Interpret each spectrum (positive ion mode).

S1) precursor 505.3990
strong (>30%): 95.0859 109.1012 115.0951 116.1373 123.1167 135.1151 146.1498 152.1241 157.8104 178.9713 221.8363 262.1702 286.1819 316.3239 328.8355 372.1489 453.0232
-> Best ion formula, uncertain: C30H53N2O4+. Eluted at 54.1 min.

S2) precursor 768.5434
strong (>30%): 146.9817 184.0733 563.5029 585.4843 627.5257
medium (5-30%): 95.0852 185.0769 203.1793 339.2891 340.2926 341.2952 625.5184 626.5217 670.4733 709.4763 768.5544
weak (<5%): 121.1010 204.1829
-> Mass differences fit C2H8NO4P to 627.5257. Fragments with one fitting formula: 95.0852 C7H11+. Eluted at 54.1 min.

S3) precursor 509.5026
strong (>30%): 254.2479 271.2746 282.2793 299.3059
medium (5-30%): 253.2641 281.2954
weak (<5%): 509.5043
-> [M+H]+ of C32H64N2O2; probably N-[2-(tetradecanoylamino)ethyl]hexadecanamide, CCCCCCCCCCCCCCCC(=O)NCCNC(=O)CCCCCCCCCCCCC or a near isomer. Class: Fatty Acyls. Confidence 0.79. Eluted at 54.2 min.
Fragment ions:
- 509.5043 precursor
- 299.3059 C18H39N2O+
- 282.2793 C18H36NO+
- 281.2954 C18H37N2+
- 271.2746 C16H35N2O+
- 254.2479 C16H32NO+
- 253.2641 C16H33N2+
Candidates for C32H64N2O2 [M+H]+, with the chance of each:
- N-[2-(tetradecanoylamino)ethyl]hexadecanamide, CCCCCCCCCCCCCCCC(=O)NCCNC(=O)CCCCCCCCCCCCC: 79%
- none of these: 21%

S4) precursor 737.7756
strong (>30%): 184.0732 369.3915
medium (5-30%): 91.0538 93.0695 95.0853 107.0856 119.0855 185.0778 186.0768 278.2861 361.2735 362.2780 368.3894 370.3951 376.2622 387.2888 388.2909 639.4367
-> Fragments with one fitting formula: 119.0855 C9H11+, 107.0856 C8H11+, 95.0853 C7H11+, 93.0695 C7H9+, 91.0538 C7H7+. Eluted at 54.3 min.

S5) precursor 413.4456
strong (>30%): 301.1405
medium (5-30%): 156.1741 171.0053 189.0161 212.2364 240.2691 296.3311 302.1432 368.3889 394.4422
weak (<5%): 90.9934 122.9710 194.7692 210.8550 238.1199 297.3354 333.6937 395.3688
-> Mass differences fit C2H7N to 368.3889. Fragments with one fitting formula: 156.1741 C10H22N+. Eluted at 54.3 min.

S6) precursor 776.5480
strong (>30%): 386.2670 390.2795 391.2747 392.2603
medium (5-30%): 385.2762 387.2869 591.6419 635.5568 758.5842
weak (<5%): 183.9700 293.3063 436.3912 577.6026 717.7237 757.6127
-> Best ion formula, uncertain: C45H77NO7P+. What was isolated is the M+2 isotope of that ion. Confidence 0.55. Eluted at 55.1 min.

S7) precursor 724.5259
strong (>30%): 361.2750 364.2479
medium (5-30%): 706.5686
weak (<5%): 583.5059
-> Composition C41H75NO7P+; not identified further. Class: Glycerophospholipids. This scan alone may not settle the call. Confidence 0.98. Eluted at 55.2 min.
Fragment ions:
- 364.2479 C21H34NO4+
- 361.2750 C23H37O3+

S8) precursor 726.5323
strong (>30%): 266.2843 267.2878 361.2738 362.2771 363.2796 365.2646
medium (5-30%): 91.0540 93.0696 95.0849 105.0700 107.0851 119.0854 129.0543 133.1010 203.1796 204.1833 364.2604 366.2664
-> Best ion formula, uncertain: C41H75NO7P+. What was isolated is the M+2 isotope of that ion. Confidence 0.59. Eluted at 55.4 min.

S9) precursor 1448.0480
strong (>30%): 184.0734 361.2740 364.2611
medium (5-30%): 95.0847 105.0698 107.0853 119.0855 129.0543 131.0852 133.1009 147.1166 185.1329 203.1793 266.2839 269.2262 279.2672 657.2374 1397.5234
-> Tentatively the lipid PE O-36:5 (C41H74NO7P, [2M+H]+). Another ion of the same compound would help confirm this. Confidence 0.52. Eluted at 55.4 min.
Fragment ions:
- 364.2611 C18H39NO4P+
- 361.2740 C23H37O3+
- 279.2672 C19H35O+
- 266.2839 C18H36N+
- 203.1793 C15H23+
- 184.0734 C5H15NO4P+
- 147.1166 C11H15+
- 133.1009 C10H13+
- 131.0852 C10H11+
- 129.0543 C6H9O3+
- 119.0855 C9H11+
- 107.0853 C8H11+
- 105.0698 C8H9+
- 95.0847 C7H11+

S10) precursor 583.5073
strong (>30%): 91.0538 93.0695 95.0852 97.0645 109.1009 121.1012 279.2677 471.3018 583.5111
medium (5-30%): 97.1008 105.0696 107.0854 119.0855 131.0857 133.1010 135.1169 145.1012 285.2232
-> Fragments with one fitting formula: 145.1012 C11H13+, 135.1169 C10H15+, 133.1010 C10H13+, 131.0857 C10H11+, 121.1012 C9H13+, 119.0855 C9H11+, 109.1009 C8H13+, 107.0854 C8H11+, 105.0696 C8H9+, 97.1008 C7H13+, 97.0645 C6H9O+, 95.0852 C7H11+, 93.0695 C7H9+, 91.0538 C7H7+. Commonly read as 91.0538 (benzyl or tropylium), though other structures fit. Eluted at 55.5 min.

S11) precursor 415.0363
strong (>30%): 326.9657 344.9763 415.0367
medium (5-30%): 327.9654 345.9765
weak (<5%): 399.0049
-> Reads as inorganic or metal-containing ion. Confidence 0.80. Eluted at 55.5 min.

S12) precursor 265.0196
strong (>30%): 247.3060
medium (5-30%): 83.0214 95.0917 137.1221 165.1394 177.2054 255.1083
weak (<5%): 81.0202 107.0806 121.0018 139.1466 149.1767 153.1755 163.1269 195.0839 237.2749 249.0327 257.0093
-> Reads as inorganic or metal-containing ion. This scan alone may not settle the call. Confidence 0.78. Eluted at 55.6 min.

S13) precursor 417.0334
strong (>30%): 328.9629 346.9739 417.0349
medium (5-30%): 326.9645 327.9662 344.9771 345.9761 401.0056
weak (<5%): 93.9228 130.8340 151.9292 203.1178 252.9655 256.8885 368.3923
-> Reads as inorganic or metal-containing ion. Confidence 0.80. Eluted at 55.6 min.

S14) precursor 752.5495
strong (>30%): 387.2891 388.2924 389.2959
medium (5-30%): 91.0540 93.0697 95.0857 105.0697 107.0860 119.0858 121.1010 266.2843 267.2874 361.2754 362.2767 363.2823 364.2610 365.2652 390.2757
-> Fragments with one fitting formula: 121.1010 C9H13+, 119.0858 C9H11+, 107.0860 C8H11+, 105.0697 C8H9+, 95.0857 C7H11+, 93.0697 C7H9+, 91.0540 C7H7+. Eluted at 55.7 min.

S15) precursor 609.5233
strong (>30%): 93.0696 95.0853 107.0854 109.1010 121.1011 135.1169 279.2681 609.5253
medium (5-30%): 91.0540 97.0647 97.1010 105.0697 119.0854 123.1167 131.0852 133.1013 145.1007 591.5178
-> Candidate ion formulas, none certain: C41H69O3+ (94% of fragment height). If right, neutral C41H68O3, [M+H]+. If C41H69O3+: main product ions: 279.2681 C19H35O+, 145.1007 C11H13+, 135.1169 C10H15+, 133.1013 C10H13+, 131.0852 C10H11+, 123.1167 C9H15+, 121.1011 C9H13+, 119.0854 C9H11+, 109.1010 C8H13+, 107.0854 C8H11+, 105.0697 C8H9+, 97.1010 C7H13+, 97.0647 C6H9O+, 95.0853 C7H11+, 93.0696 C7H9+, 91.0540 C7H7+. Eluted at 55.8 min.

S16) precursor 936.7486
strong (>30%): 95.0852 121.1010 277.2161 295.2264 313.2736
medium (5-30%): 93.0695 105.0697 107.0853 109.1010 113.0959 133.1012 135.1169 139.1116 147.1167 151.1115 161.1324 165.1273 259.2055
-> Best ion formula, uncertain: C55H102NO10+. Eluted at 56.1 min.
Fragment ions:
- 313.2736 C19H37O3+
- 295.2264 C18H31O3+
- 277.2161 C18H29O2+
- 259.2055 C18H27O+
- 165.1273 C11H17O+
- 161.1324 C12H17+
- 151.1115 C10H15O+
- 147.1167 C11H15+
- 139.1116 C9H15O+
- 135.1169 C10H15+
- 133.1012 C10H13+
- 121.1010 C9H13+
- 113.0959 C7H13O+
- 109.1010 C8H13+
- 107.0853 C8H11+
- 105.0697 C8H9+
- 95.0852 C7H11+
- 93.0695 C7H9+

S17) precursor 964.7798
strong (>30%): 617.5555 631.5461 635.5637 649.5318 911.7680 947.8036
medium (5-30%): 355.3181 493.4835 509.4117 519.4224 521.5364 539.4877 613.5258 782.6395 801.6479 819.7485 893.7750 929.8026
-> Best ion formula, uncertain: C57H106NO10+. This scan alone may not settle the call. Eluted at 56.3 min.

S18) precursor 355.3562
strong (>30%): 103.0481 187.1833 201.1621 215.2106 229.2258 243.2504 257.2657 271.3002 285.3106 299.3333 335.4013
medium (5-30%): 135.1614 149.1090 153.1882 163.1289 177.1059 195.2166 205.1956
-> Best ion formula, uncertain: C23H47O2+. Some main peaks are unassigned, so the spectrum may be mixed. Eluted at 56.4 min.

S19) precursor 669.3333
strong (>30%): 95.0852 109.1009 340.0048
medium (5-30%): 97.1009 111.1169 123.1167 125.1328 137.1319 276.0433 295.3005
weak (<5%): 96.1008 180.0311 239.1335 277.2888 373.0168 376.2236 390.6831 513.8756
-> Fragments with one fitting formula: 137.1319 C10H17+, 125.1328 C9H17+, 123.1167 C9H15+, 111.1169 C8H15+, 109.1009 C8H13+, 97.1009 C7H13+, 95.0852 C7H11+. Eluted at 56.5 min.

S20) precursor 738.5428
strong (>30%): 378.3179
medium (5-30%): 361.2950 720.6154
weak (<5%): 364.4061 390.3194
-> Composition C42H77NO7P+; not identified further. This scan alone may not settle the call. Eluted at 56.5 min.

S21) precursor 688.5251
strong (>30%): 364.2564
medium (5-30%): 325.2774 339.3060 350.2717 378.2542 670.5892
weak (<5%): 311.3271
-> Best ion formula, uncertain: C38H75NO7P+. Some main peaks are unassigned, so the spectrum may be mixed. Eluted at 56.7 min.

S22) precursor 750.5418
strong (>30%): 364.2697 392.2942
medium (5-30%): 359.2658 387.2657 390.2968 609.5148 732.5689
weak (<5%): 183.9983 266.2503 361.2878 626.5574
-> Probably PE O-38:6, C43H76NO7P, as [M+H]+. Confidence 0.75. Eluted at 56.8 min.
Fragment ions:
- 392.2942 C27H38NO+
- 387.2657 C21H40O4P+

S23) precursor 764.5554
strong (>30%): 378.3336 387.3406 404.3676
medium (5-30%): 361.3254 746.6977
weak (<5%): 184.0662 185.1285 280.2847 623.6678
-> Best ion formula, uncertain: C44H79NO7P+. This scan alone may not settle the call. Eluted at 57.2 min.

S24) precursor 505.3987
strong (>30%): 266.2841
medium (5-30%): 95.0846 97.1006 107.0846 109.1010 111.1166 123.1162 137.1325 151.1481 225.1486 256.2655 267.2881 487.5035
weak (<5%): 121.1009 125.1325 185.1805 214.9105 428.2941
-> Best ion formula, uncertain: C30H53N2O4+. This scan alone may not settle the call. Confidence 0.68. Eluted at 57.3 min.
Fragment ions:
- 266.2841 C18H36N+
- 225.1486 C13H21O3+
- 151.1481 C11H19+
- 137.1325 C10H17+
- 123.1162 C9H15+
- 121.1009 C9H13+
- 111.1166 C8H15+
- 109.1010 C8H13+
- 107.0846 C8H11+
- 97.1006 C7H13+
- 95.0846 C7H11+

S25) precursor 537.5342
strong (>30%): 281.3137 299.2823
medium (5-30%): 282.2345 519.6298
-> Composition C34H69N2O2+; not identified further. This scan alone may not settle the call. Some main peaks are unassigned, so the spectrum may be mixed. Eluted at 57.3 min.

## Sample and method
Sample origin: Homo sapiens
MS platform: LTQ Orbitrap Velos
Preparation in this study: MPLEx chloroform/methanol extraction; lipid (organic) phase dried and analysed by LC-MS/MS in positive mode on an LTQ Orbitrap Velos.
Material: Calu-3 2B4 cells
Method: lipidomics, positive mode
Treatment: MERS-CoV expressing RFP infection
Time: 18 hours
Dataset: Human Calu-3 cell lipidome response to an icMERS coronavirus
